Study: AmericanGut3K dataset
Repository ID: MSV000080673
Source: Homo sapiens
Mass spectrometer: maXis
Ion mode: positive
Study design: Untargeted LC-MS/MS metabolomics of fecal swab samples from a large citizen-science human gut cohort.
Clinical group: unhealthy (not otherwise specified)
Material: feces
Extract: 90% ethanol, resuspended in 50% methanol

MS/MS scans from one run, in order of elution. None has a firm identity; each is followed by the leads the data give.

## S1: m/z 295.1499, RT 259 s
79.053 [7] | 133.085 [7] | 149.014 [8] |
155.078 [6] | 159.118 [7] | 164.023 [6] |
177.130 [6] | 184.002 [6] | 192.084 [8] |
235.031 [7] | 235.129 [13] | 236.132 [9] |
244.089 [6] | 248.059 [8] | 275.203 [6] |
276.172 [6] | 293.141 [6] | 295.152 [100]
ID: Best ion formula, uncertain: C14H24NaO5+. This scan alone may not settle the call.

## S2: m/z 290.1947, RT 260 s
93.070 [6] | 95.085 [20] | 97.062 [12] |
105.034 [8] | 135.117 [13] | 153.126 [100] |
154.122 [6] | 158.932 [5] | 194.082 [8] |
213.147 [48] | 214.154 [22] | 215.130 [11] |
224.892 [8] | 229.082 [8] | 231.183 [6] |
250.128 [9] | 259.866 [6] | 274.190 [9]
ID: Best ion formula, uncertain: C14H28NO5+. This scan alone may not settle the call. Much of the strong signal is not assigned to this ion.

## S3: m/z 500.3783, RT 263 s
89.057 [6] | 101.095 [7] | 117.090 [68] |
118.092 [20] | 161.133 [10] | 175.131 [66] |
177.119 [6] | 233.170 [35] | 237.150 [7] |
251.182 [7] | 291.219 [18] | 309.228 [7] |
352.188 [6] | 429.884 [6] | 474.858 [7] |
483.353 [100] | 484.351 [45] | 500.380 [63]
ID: [M+NH4]+ of C24H50O9; probably PPG (8), CC(O)COC(C)COC(C)COC(C)COC(C)COC(C)COC(C)COC(C)CO or a near isomer.

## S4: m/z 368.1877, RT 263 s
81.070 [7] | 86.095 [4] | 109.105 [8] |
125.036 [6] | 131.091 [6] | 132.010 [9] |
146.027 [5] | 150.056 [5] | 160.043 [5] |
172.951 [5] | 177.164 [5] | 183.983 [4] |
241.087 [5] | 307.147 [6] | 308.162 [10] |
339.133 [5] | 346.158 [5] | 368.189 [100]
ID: Best ion formula, uncertain: C19H30NO4S+. This scan alone may not settle the call.

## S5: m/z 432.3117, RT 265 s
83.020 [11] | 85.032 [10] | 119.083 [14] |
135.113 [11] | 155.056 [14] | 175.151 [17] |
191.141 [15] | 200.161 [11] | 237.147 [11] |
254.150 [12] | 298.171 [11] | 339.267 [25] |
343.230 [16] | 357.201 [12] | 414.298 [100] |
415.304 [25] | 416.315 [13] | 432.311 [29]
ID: The ion is C26H42NO4+.

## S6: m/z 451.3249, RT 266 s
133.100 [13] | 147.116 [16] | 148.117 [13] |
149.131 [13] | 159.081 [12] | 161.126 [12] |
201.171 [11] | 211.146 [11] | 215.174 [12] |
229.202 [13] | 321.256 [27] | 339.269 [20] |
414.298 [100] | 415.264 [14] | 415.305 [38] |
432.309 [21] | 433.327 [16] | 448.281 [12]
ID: Not annotated.

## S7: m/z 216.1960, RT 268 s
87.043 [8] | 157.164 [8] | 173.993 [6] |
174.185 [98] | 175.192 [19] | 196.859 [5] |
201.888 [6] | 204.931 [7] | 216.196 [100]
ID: Ion C12H26NO2+, likely [M+H]+ of C12H25NO2; structure open. This scan alone may not settle the call.
Peaks: 216.196: C12H26NO2+ (precursor) | 174.185: C10H24NO+ (C2H2O lost)
Chance of each structure for C12H25NO2 [M+H]+: 9% CC(=O)NCCCCCCCCCCO (in silico) | 5% CCCCCCCCN(CCO)C(C)=O (in silico) | 86% other

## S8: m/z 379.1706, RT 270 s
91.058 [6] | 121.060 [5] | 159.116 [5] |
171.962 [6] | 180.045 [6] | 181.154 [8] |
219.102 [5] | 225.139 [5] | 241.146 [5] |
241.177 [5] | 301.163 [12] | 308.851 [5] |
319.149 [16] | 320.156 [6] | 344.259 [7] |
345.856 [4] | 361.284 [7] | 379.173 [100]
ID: The ion is C18H28NaO7+. This scan alone may not settle the call.

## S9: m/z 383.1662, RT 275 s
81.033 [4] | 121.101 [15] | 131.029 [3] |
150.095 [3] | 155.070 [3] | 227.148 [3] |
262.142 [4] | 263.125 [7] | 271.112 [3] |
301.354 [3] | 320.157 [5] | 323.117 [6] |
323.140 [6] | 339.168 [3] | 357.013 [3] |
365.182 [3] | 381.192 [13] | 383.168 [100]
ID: Best ion formula, uncertain: C17H28NaO8+. This scan alone may not settle the call.

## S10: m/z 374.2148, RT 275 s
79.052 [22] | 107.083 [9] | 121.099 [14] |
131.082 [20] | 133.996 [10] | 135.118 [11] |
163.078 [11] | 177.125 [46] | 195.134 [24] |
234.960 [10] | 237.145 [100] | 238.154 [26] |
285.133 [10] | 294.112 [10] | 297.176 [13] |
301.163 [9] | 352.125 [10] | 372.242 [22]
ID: Best ion formula, uncertain: C18H32NO7+. This scan alone may not settle the call. Much of the strong signal is not assigned to this ion.

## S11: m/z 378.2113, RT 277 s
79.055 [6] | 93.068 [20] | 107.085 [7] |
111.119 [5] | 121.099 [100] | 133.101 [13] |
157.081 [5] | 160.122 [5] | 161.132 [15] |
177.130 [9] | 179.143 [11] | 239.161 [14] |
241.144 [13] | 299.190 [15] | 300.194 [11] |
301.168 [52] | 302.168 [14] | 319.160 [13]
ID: Best ion formula, uncertain: C17H32NO8+. This scan alone may not settle the call. Much of the strong signal is not assigned to this ion.

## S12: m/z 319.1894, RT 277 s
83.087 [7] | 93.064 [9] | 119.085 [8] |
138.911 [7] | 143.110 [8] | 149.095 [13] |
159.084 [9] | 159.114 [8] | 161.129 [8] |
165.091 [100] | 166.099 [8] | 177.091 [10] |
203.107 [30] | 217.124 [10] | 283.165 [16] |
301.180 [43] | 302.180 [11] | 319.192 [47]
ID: Ion C19H27O4+, likely [M+H]+ of C19H26O4; structure open.
Peaks: 319.192: C19H27O4+ (precursor) | 301.180: C19H25O3+ (H2O lost) | 203.107: C13H15O2+ | 177.091: C11H13O2+ | 165.091: C10H13O2+ | 149.095: C10H13O+ | 119.085: C9H11+

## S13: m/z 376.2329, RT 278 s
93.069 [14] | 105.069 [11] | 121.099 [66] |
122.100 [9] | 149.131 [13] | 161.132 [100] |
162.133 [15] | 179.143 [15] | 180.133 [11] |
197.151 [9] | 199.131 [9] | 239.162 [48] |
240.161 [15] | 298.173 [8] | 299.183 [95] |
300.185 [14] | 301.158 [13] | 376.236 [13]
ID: Ion C18H34NO7+, likely [M+NH4]+ of C18H30O7; structure open. This scan alone may not settle the call.
Peaks: 376.236: C18H34NO7+ (precursor) | 299.183: C16H27O5+ (C2H7NO2 lost) | 199.131: C11H19O3+ | 179.143: C12H19O+ | 161.132: C12H17+ | 149.131: C11H17+ | 105.069: C8H9+ | 93.069: C7H9+

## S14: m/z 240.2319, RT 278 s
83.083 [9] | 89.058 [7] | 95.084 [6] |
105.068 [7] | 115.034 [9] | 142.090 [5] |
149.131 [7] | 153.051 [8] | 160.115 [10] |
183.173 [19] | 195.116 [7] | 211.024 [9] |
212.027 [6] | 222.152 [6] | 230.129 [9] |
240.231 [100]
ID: Best ion formula, uncertain: C15H30NO+. May be an in-source fragment.

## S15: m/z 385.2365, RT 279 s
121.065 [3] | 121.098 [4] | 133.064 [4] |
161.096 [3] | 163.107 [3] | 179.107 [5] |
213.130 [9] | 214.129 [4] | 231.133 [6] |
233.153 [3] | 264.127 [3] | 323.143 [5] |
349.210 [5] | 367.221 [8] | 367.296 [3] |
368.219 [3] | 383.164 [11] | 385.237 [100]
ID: Best ion formula, uncertain: C24H33O4+.

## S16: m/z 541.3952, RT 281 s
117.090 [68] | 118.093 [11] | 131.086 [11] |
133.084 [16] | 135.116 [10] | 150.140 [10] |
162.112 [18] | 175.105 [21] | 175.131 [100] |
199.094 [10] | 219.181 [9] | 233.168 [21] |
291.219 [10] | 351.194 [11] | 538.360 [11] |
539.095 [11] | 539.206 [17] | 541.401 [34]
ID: The ion is C27H57O10+. This scan alone may not settle the call. Much of the strong signal is not assigned to this ion.

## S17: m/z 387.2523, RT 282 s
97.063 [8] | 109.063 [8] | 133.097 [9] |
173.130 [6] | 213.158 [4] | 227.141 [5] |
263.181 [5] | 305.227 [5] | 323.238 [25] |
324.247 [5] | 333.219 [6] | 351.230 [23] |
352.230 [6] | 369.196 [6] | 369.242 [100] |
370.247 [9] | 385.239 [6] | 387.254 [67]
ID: Ion C24H35O4+, likely [M+H]+ of C24H34O4; structure open. Class: Steroids and steroid derivatives. This scan alone may not settle the call.
Peaks: 387.254: C24H35O4+ (precursor) | 369.242: C24H33O3+ (H2O lost) | 351.230: C24H31O2+ (2 H2O lost) | 333.219: C24H29O+ (3 H2O lost) | 323.238: C23H31O+ (CH2O2 + H2O lost) | 305.227: C23H29+ (CH6O4 lost) | 227.141: C16H19O+
Chance of each structure for C24H34O4 [M+H]+: 15% 3,12-Dioxochol-4-en-24-oic Acid, CC(CCC(=O)O)C1CCC2C3CCC4=CC(=O)CCC4(C)C3CC(=O)C12C | 8% 1,7-Dioxo-5beta-chol-2-en-24-oic acid, CC(CCC(=O)O)C1CCC2C3C(=O)CC4CC=CC(=O)C4(C)C3CCC12C | 3% 7alpha-Hydroxy-3-oxochola-1,4-dien-24-oic Acid, CC(CCC(=O)O)C1CCC2C3C(O)CC4=CC(=O)C=CC4(C)C3CCC12C | 74% other

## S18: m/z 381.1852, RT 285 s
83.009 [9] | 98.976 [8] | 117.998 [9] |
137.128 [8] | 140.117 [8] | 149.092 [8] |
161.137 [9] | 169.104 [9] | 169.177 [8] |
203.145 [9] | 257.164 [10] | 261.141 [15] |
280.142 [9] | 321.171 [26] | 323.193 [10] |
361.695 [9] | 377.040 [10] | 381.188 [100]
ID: Small ions: 149.092 C5H13N2O3+.

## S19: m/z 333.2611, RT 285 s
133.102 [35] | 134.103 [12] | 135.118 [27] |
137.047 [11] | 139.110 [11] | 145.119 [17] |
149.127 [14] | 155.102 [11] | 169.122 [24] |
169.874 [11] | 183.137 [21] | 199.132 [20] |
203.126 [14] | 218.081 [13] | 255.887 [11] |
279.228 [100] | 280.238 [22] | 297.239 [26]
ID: The ion is C18H37O5+. This scan alone may not settle the call.

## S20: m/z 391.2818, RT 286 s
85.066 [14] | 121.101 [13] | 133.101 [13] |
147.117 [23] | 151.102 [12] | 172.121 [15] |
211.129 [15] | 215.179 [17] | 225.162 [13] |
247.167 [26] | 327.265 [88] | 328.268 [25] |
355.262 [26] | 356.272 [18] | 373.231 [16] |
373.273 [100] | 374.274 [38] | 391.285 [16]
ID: The ion is C24H39O4+. This scan alone may not settle the call.

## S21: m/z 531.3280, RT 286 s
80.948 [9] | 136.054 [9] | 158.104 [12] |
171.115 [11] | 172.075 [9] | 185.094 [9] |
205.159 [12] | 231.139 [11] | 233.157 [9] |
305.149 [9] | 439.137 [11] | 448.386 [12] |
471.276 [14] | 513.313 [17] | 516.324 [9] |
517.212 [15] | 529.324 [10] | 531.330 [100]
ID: Best ion formula, uncertain: C29H48NaO7+. Another ion of the same compound would help confirm this.

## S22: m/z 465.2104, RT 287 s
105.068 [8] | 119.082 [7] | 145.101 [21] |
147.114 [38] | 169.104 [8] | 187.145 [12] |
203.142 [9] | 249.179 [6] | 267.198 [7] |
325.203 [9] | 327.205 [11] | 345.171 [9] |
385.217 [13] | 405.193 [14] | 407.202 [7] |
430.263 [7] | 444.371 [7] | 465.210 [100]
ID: Best ion formula, uncertain: C22H34NaO9+. This scan alone may not settle the call.

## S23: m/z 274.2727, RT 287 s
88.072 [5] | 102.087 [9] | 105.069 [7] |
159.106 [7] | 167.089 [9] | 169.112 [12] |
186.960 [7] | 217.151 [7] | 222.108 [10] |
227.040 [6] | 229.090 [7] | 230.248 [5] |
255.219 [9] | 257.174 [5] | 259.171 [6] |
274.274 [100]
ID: Best ion formula, uncertain: C16H36NO2+. This scan alone may not settle the call.

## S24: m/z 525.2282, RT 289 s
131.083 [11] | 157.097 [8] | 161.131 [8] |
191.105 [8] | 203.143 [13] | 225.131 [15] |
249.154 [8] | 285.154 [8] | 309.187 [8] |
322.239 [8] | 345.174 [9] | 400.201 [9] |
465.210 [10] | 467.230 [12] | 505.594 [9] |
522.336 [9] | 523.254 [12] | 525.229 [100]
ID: Best ion formula, uncertain: C24H38NaO11+. This scan alone may not settle the call.

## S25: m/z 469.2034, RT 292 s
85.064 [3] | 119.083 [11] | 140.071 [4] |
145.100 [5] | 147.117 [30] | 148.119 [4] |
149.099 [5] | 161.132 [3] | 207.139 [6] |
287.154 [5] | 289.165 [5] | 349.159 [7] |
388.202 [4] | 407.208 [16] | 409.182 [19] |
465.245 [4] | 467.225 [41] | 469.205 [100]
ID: Best ion formula, uncertain: C21H34NaO10+. This scan alone may not settle the call.
